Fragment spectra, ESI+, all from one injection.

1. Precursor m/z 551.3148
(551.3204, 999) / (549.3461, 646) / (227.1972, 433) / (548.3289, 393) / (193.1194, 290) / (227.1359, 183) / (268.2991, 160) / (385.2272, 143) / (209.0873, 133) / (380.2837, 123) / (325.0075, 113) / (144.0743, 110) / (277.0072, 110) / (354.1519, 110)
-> Not annotated. Retention time: 6.0 min.

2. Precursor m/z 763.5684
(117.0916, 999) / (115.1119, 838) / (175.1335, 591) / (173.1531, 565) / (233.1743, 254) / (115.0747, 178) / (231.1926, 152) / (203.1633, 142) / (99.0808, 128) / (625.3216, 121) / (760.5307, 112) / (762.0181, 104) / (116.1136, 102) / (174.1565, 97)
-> Low-mass fragments fit 115.1119 C7H15O+, 99.0808 C6H11O+. Retention time: 9.5 min.

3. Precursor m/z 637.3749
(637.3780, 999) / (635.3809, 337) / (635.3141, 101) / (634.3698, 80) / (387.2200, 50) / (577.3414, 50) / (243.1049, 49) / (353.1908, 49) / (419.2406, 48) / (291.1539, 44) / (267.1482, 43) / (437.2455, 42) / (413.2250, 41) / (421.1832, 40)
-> No confident match or formula. Retention time: 4.6 min.

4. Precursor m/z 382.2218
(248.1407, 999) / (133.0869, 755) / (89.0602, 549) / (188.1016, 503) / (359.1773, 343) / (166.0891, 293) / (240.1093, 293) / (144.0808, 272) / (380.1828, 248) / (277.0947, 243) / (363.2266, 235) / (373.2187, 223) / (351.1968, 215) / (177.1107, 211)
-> Best ion formula, uncertain: C20H32NO6+. Retention time: 3.0 min.

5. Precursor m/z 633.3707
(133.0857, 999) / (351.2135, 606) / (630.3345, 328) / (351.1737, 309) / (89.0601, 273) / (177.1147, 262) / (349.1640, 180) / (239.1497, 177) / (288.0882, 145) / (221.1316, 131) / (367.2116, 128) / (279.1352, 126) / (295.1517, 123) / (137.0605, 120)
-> Low-mass fragments fit 133.0857 C6H13O3+, 89.0601 C4H9O2+. Retention time: 3.3 min.

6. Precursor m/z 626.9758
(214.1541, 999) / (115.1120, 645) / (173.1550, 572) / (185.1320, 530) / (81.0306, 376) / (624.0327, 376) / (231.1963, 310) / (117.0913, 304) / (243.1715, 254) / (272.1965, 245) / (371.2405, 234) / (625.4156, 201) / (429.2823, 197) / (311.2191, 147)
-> Low-mass fragments fit 117.0913 C6H13O2+, 115.1120 C7H15O+. Retention time: 8.7 min.

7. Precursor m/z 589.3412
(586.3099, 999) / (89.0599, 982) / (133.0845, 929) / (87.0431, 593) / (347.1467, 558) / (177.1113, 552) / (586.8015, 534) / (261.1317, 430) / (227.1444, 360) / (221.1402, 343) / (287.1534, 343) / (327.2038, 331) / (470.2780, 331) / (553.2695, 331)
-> Low-mass fragments fit 89.0599 C4H9O2+. Retention time: 3.2 min.

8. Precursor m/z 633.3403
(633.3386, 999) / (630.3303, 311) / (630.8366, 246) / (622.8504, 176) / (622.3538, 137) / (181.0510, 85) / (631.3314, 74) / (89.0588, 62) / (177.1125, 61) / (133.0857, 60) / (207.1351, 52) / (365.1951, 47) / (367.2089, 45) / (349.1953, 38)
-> Low-mass fragments fit 133.0857 C6H13O3+, 89.0588 C4H9O2+. Retention time: 3.2 min.

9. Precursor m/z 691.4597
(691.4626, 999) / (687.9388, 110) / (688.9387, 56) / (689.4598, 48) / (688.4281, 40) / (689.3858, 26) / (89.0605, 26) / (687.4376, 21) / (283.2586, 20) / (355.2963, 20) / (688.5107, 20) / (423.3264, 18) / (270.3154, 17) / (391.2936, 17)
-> Not annotated. Retention time: 6.7 min.
